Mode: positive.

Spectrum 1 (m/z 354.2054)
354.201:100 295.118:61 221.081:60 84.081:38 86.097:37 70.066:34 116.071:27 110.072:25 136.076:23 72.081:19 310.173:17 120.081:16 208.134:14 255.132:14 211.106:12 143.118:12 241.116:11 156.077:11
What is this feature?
Fragments with one fitting formula: 143.118 C7H15N2O+, 136.076 C8H10NO+, 120.081 C8H10N+, 116.071 C5H10NO2+, 110.072 C5H8N3+, 86.097 C5H12N+, 84.081 C5H10N+, 72.081 C4H10N+, 70.066 C4H8N+. Formula: undetermined. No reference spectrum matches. Elutes at 2.0 min.

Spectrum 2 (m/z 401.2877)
70.066:100[C4H8N+] 86.097:98[C5H12N+] 72.081:70[C4H10N+] 401.288:58[C18H37N6O4+ (precursor)] 136.076:47[C8H10NO+] 84.081:31[C5H10N+] 172.072:30[C6H10N3O3+] 116.071:30[C5H10NO2+] 129.103:29[C6H13N2O+] 110.071:24[C5H8N3+] 193.098:24[C10H13N2O2+] 229.155:22[C11H21N2O3+ (loss of C7H16N4O)] 225.171:18[C11H21N4O+ (loss of C7H16N2O3)] 257.048:18 215.139:16[C10H19N2O3+ (loss of C8H18N4O)] 288.203:16[C12H26N5O3+ (loss of C6H11NO)] 271.140:16[C11H19N4O4+ (loss of C7H18N2)] 112.087:15[C5H10N3+]
What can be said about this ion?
Tentatively Ile-Arg-Leu, CCC(C)C(N)C(=O)NC(CCCN=C(N)N)C(=O)NC(CC(C)C)C(=O)O or a related isomer (C18H36N6O4, [M+H]+). Class: Polypeptides. Elutes at 2.0 min.

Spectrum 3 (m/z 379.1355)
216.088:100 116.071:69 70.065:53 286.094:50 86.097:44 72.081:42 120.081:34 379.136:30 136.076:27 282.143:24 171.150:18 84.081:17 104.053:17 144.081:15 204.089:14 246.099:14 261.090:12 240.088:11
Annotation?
Formula candidates: C15H27N2O5S2+, score 0.62. Top candidate: [M+H]+ of C15H26N2O5S2. Under C15H27N2O5S2+: peaks explained: 286.094 C13H20NO2S2+, 261.090 C10H17N2O4S+, 246.099 C11H20NOS2+, 240.088 C12H18NS2+, 216.088 C10H18NS2+, 204.089 C9H18NS2+, 171.150 C9H19N2O+, 144.081 C10H10N+, 136.076 C8H10NO+, 120.081 C8H10N+, 116.071 C5H10NO2+, 104.053 C4H10NS+, 86.097 C5H12N+, 84.081 C5H10N+, 72.081 C4H10N+, 70.065 C4H8N+. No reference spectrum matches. Elutes at 2.0 min.

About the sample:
Source: Homo sapiens
Acquired on: Q Exactive
Preparation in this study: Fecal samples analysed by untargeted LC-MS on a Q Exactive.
This injection: clinical group: inflammatory bowel disease; material: feces
Data set: IBD Stool Samples Metabolomics
